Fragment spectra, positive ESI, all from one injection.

add_spectrum(spectrumId="F1", precursorCharge="1+", parentMz=396.3322, ms2={379.306: (20, "C20H43O6+ (NH3 lost)"), 239.149: (40, "C10H23O6+ (C10H23N lost)"), 195.123: (4, "C8H19O5+"), 186.149: (7, "C10H20NO2+"), 177.112: (10, "C8H17O4+"), 168.138: (8, "C10H18NO+"), 151.097: (5, "C6H15O4+"), 133.086: (63, "C6H13O3+"), 89.060: (100, "C4H9O2+"), 85.101: (19, "C6H13+")})
Tentatively 2-[2-[2-[2-(2-decoxyethoxy)ethoxy]ethoxy]ethoxy]ethanol, CCCCCCCCCCOCCOCCOCCOCCOCCO or a related isomer (C20H42O6, [M+NH4]+). Eluted at 626 s.
Structure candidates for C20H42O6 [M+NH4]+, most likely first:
  51% 2-[2-[2-[2-(2-decoxyethoxy)ethoxy]ethoxy]ethoxy]ethanol, CCCCCCCCCCOCCOCCOCCOCCOCCO
  6% CCCCC(C)CCCCOCCOCCOCCOCCOCCO
  5% CCCCCCC(C)CCOCCOCCOCCOCCOCCO
  4% CC(C)CCCCCCCOCCOCCOCCOCCOCCO
  4% CCCCCC(C)CCCOCCOCCOCCOCCOCCO
  30% not listed

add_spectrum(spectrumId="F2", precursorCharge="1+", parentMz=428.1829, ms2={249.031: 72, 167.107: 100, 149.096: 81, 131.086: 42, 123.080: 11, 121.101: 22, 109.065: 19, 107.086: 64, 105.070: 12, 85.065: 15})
Small ions: 167.107 C10H15O2+, 149.096 C10H13O+, 131.086 C10H11+, 123.080 C8H11O+, 121.101 C9H13+, 109.065 C7H9O+, 107.086 C8H11+, 105.070 C8H9+, 85.065 C5H9O+. Eluted at 623 s.

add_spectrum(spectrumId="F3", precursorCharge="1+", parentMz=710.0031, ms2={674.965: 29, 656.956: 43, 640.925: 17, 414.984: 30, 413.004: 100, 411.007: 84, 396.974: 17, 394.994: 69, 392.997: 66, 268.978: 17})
Mass differences fit H2O + NH3 to 674.965. Eluted at 624 s.

add_spectrum(spectrumId="F4", precursorCharge="1+", parentMz=308.2795, ms2={291.253: (23, "C16H35O4+ (NH3 lost)"), 151.096: (72, "C6H15O4+ (C10H23N lost)"), 133.086: 32, 107.070: (6, "C4H11O3+"), 89.060: 100, 85.101: (24, "C6H13+")})
Tentatively 2-[2-(2-decoxyethoxy)ethoxy]ethanol, CCCCCCCCCCOCCOCCOCCO or a related isomer (C16H34O4, [M+NH4]+). Likely class: Organooxygen compounds. Eluted at 627 s.
Structure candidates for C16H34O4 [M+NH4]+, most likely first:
  56% 2-[2-(2-decoxyethoxy)ethoxy]ethanol, CCCCCCCCCCOCCOCCOCCO
  11% 2-[2-[2-(8-methylnonoxy)ethoxy]ethoxy]ethanol, CC(C)CCCCCCCOCCOCCOCCO
  33% not listed

add_spectrum(spectrumId="F5", parentMz=279.1778, ms2={279.178: (100, "precursor"), 262.175: (4, "C17H26S+•"), 219.120: (4, "C14H19S+ (C3H8O lost)"), 205.105: (7, "C13H17S+ (C4H10O lost)"), 191.089: (14, "C12H15S+ (C5H12O lost)"), 177.073: (15, "C11H13S+ (C6H14O lost)"), 163.058: (19, "C10H11S+ (C7H16O lost)"), 149.042: (9, "C9H9S+ (C8H18O lost)"), 109.101: (2, "C8H13+ (C9H14OS lost)"), 107.086: (4, "C8H11+ (C9H16OS lost)")})
Ion formula probably C17H27OS+. Eluted at 624 s.

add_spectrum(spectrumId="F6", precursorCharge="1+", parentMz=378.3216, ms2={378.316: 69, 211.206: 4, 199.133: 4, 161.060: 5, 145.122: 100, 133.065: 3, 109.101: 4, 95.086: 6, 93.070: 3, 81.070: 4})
Tentative formulas, best first: C20H44NO5+ (score 0.79, explains 89%). Under C20H44NO5+: main product ions: 199.133 C11H19O3+, 145.122 C8H17O2+, 109.101 C8H13+, 95.086 C7H11+, 81.070 C6H9+. Eluted at 625 s.

add_spectrum(spectrumId="F7", precursorCharge="1+", parentMz=291.2531, ms2={231.120: 7, 217.105: 12, 203.089: 12, 189.073: 10, 175.058: 8, 161.042: 5, 151.097: (30, "C6H15O4+ (C10H20 lost)"), 133.086: 19, 89.060: 100, 85.101: (25, "C6H13+")})
Tentatively 2-[2-(2-decoxyethoxy)ethoxy]ethanol, CCCCCCCCCCOCCOCCOCCO or a related isomer (C16H34O4, [M+H]+). Eluted at 627 s.
Structure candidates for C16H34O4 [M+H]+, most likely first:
  55% 2-[2-(2-decoxyethoxy)ethoxy]ethanol, CCCCCCCCCCOCCOCCOCCO
  7% 2-[2-[2-(8-methylnonoxy)ethoxy]ethoxy]ethanol, CC(C)CCCCCCCOCCOCCOCCO
  3% 2-[2-[2-(3-methylnonoxy)ethoxy]ethoxy]ethanol, CCCCCCC(C)CCOCCOCCOCCO
  3% 2-[2-[2-(7-methylnonoxy)ethoxy]ethoxy]ethanol, CCC(C)CCCCCCOCCOCCOCCO
  32% not listed

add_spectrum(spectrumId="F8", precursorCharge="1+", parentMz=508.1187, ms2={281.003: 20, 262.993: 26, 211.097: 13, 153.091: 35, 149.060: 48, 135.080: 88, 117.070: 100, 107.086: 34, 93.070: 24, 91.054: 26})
Small ions: 153.091 C9H13O2+, 135.080 C9H11O+, 117.070 C9H9+, 107.086 C8H11+, 93.070 C7H9+, 91.054 C7H7+. Possible markers: 91.054 (benzyl or tropylium). Eluted at 625 s.

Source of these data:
Source given for the study: environmental samples
MS platform: Q Exactive
Study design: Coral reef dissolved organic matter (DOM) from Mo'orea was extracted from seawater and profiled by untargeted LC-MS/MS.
Method: Q Exactive LC-MS/MS, PPL extract
Material: seawater DOM (PPL extract)
Setting: coral reef, Mo'orea
Study: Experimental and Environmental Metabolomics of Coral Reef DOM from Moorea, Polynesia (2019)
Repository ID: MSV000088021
